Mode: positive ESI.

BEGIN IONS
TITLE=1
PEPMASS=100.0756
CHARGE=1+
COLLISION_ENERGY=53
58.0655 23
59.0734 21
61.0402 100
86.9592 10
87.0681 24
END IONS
Ion formula probably C5H10NO+. Much of the strong signal is not assigned to this ion. tR 30.6 min.

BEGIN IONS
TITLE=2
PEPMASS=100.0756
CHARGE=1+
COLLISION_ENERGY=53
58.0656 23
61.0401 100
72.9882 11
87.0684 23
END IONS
C5H10NO+; most likely C5H9NO as [M+H]+. No structure assigned. Much of the strong signal is not assigned to this ion. tR 30.6 min.

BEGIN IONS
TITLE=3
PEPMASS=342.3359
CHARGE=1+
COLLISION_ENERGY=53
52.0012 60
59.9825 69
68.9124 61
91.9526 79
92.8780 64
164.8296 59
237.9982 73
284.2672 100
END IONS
Ion formula C21H44NO2+; adduct and structure open. A better scan would help confirm this. Much of the strong signal is not assigned to this ion. tR 30.7 min.

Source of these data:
Source: Rattus norvegicus
Mass spectrometer: Thermo Q Exactive Orbitrap
Study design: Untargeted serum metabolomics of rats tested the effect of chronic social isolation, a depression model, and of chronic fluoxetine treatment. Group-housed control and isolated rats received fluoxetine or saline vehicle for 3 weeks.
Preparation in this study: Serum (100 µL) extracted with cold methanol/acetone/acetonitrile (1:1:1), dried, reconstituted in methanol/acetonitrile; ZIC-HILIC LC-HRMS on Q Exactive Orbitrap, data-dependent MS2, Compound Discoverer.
Sample: time: 3 weeks treatment; treatment: vehicle (saline); health: chronic social isolation (depression model); material: serum
Project: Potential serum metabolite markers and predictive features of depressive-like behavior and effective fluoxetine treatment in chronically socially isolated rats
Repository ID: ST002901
